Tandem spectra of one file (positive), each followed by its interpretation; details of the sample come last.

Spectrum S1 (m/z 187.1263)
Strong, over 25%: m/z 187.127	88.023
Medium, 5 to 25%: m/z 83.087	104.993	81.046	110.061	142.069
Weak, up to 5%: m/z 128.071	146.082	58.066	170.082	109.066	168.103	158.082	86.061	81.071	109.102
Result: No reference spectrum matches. Formula: undetermined. It comes off at 1.8 min.

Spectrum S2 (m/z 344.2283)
Strong, over 25%: m/z 327.203	133.087	89.061
Medium, 5 to 25%: m/z 177.113	328.206
Weak, up to 5%: m/z 283.176	271.207	239.150	221.139	134.090	87.045
Result: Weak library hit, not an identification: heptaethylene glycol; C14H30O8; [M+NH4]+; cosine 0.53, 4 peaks. Formula: undetermined. Fragments with one fitting formula: 133.087 C6H13O3+, 89.061 C4H9O2+. Commonly read as 133.087 (polyethylene glycol unit), 89.061 (polyethylene glycol unit), though other structures fit. It comes off at 1.8 min.

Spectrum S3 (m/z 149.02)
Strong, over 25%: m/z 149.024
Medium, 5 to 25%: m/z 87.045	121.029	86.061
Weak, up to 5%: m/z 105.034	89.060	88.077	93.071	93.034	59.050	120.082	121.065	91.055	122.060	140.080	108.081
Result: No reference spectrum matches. Formula: undetermined. Fragments with one fitting formula: 93.034 C6H5O+. It comes off at 1.8 min.

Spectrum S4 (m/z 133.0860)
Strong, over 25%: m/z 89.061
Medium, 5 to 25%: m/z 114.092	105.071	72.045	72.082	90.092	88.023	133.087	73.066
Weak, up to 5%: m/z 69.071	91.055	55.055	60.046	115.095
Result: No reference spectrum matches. Formula: undetermined. Fragments with one fitting formula: 89.061 C4H9O2+, 72.082 C4H10N+. Commonly read as 89.061 (polyethylene glycol unit), though other structures fit. It comes off at 1.9 min.

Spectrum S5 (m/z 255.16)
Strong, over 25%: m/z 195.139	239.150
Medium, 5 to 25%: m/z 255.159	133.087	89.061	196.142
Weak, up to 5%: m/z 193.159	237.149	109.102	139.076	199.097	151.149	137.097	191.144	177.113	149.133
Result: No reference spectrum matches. Formula: undetermined. Fragments with one fitting formula: 133.087 C6H13O3+, 89.061 C4H9O2+. It comes off at 1.9 min.

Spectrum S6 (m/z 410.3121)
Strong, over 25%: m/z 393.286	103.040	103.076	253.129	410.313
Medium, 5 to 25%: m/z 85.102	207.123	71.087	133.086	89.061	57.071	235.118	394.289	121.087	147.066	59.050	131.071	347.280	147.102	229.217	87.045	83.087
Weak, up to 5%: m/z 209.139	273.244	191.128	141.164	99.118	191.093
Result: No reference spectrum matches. Formula: undetermined. Fragments with one fitting formula: 147.102 C7H15O3+, 147.066 C6H11O4+, 133.086 C6H13O3+, 131.071 C6H11O3+, 121.087 C5H13O3+, 103.076 C5H11O2+, 103.040 C4H7O3+, 89.061 C4H9O2+, 87.045 C4H7O2+, 85.102 C6H13+, 83.087 C6H11+. Commonly read as 133.086 (polyethylene glycol unit), though other structures fit. It comes off at 1.9 min.

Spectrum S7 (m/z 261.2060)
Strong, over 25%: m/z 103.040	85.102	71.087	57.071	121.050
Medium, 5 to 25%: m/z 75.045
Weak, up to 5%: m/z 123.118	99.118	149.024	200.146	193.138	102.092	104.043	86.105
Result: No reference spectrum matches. Formula: undetermined. Fragments with one fitting formula: 121.050 C4H9O4+, 103.040 C4H7O3+, 85.102 C6H13+. It comes off at 1.9 min.

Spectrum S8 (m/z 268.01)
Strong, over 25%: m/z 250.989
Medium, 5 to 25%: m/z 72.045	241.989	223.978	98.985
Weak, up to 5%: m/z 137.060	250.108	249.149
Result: Reads as inorganic or metal-containing ion. It comes off at 1.9 min.

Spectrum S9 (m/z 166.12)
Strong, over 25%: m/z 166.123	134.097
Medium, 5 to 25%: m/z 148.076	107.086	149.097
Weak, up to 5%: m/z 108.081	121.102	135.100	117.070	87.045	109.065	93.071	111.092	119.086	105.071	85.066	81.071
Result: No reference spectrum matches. Formula: undetermined. It comes off at 1.9 min.

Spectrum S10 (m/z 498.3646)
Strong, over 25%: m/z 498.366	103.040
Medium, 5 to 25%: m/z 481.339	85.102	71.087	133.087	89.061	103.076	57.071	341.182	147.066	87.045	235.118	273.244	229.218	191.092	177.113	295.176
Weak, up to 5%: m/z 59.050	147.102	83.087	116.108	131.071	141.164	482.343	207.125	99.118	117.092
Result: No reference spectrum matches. Formula: undetermined. Fragments with one fitting formula: 147.102 C7H15O3+, 147.066 C6H11O4+, 141.164 C10H21+, 133.087 C6H13O3+, 131.071 C6H11O3+, 117.092 C6H13O2+, 116.108 C6H14NO+, 103.076 C5H11O2+, 103.040 C4H7O3+, 99.118 C7H15+, 89.061 C4H9O2+, 87.045 C4H7O2+, 85.102 C6H13+, 83.087 C6H11+. Commonly read as 133.087 (polyethylene glycol unit), 89.061 (polyethylene glycol unit), though other structures fit. It comes off at 1.9 min.

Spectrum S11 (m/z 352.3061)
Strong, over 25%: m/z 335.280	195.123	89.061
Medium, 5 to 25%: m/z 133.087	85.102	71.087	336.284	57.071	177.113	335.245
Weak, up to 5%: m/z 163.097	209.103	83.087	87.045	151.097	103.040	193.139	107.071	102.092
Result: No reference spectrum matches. Formula: undetermined. Fragments with one fitting formula: 133.087 C6H13O3+, 89.061 C4H9O2+, 85.102 C6H13+. Commonly read as 133.087 (polyethylene glycol unit), 89.061 (polyethylene glycol unit), though other structures fit. It comes off at 2.0 min.

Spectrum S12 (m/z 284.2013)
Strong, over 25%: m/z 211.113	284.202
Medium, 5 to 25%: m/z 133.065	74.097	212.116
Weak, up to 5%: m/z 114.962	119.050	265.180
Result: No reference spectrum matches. Formula: undetermined. It comes off at 2.0 min.

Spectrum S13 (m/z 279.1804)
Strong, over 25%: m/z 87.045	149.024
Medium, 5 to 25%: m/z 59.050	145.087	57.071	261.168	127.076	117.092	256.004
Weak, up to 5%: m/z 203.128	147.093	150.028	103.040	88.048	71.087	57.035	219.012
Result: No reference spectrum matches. Formula: undetermined. Fragments with one fitting formula: 145.087 C7H13O3+, 117.092 C6H13O2+, 87.045 C4H7O2+. It comes off at 2.0 min.

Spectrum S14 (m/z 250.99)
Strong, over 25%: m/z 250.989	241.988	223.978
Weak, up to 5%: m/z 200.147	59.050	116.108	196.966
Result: Reads as inorganic or metal-containing ion. It comes off at 2.0 min.

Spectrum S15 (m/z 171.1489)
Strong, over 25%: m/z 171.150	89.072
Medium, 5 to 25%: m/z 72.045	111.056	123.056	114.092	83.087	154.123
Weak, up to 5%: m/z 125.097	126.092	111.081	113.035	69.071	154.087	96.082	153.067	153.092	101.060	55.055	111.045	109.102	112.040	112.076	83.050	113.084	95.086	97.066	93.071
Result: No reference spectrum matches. Formula: undetermined. Fragments with one fitting formula: 154.123 C9H16NO+, 126.092 C7H12NO+, 125.097 C8H13O+, 114.092 C6H12NO+, 111.081 C7H11O+, 96.082 C6H10N+, 89.072 C3H9N2O+, 83.087 C6H11+. It comes off at 2.0 min.

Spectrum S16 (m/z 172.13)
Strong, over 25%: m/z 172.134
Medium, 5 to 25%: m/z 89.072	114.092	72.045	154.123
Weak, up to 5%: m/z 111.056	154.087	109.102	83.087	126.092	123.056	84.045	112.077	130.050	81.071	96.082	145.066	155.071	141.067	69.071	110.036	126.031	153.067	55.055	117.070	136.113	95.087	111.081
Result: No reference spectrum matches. Formula: undetermined. It comes off at 2.0 min.

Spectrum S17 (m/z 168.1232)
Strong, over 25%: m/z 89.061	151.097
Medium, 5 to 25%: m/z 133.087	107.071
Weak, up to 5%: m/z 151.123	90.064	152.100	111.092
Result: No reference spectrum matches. Formula: undetermined. Fragments with one fitting formula: 151.097 C6H15O4+, 107.071 C4H11O3+. It comes off at 2.0 min.

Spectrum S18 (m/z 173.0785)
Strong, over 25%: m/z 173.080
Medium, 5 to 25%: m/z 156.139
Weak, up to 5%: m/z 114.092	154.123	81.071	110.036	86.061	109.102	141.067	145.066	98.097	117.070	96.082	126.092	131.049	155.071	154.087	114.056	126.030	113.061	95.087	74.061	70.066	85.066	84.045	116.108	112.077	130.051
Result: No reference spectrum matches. Formula: undetermined. Fragments with one fitting formula: 141.067 C6H9N2O2+, 130.051 C5H8NO3+. It comes off at 2.0 min.

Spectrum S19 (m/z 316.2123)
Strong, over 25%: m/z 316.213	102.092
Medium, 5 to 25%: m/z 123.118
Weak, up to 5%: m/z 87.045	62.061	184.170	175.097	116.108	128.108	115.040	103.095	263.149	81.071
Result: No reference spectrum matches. Formula: undetermined. Fragments with one fitting formula: 123.118 C9H15+, 102.092 C5H12NO+, 87.045 C4H7O2+. It comes off at 2.0 min.

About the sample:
Source: Avena barbata
Instrument: Q Exactive
Preparation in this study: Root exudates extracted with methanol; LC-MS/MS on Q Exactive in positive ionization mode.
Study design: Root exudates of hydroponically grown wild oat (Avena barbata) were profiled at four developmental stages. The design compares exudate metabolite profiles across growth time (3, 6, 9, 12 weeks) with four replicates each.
Setting: hydroponic culture
Material: root exudate
Extract: methanol
Method: positive mode, MS/MS, Q Exactive
Time: 12 weeks
Project: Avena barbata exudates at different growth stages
Tags: Plant exudates, LCMS, Avena
Repository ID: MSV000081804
